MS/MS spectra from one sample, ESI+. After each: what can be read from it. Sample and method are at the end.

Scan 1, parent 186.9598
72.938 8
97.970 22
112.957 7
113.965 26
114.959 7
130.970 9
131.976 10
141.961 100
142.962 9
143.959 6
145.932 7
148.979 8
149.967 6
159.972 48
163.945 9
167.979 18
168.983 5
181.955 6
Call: Likely inorganic or metal-containing ion. Elutes at 0.8 min.

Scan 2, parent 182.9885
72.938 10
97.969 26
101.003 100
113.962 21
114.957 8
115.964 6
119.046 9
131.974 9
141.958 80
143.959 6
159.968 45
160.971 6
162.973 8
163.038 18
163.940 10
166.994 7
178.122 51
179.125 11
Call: Likely inorganic or metal-containing ion. Elutes at 2.0 min.

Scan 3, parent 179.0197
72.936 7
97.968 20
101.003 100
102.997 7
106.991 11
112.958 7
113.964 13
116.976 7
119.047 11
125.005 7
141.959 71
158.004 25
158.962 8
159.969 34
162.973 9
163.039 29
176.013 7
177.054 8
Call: Ion formula probably C4H12NaO2S2+. This ion alone may not settle the call. Much of the strong signal is not assigned to this ion. Elutes at 2.3 min.

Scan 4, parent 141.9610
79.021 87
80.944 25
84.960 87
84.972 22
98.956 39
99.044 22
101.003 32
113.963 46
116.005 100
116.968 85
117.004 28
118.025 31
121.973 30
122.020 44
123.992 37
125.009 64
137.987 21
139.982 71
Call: Mass differences fit HNCO to 98.956. Elutes at 2.3 min.

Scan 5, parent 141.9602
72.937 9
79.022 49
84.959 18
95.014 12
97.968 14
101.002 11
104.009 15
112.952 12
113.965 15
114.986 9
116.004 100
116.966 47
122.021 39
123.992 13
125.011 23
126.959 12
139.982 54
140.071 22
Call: Mass differences fit CO to 113.965. Elutes at 3.4 min.

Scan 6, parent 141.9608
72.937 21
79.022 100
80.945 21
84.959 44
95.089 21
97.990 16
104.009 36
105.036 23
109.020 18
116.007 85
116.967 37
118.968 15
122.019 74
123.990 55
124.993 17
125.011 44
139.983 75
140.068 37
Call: Unassigned. Elutes at 4.8 min.

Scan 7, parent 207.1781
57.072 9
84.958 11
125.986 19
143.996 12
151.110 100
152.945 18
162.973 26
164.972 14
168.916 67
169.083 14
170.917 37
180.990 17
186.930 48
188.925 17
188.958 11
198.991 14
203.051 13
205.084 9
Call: No confident match or formula. Elutes at 11.5 min.

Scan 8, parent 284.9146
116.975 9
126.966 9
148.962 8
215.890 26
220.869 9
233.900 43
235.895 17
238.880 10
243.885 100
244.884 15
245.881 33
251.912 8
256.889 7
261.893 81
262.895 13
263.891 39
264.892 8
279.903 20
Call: Likely inorganic or metal-containing ion. Elutes at 19.5 min.

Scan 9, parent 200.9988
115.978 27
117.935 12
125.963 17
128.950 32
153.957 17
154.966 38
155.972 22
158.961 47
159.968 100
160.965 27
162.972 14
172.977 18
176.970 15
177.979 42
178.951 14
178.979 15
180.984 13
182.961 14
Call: Likely inorganic or metal-containing ion. Elutes at 20.0 min.

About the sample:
Instrument: Maxis II HD Bruker q-TOF
Run type: blank
Method: filtering window 10 Da
Title: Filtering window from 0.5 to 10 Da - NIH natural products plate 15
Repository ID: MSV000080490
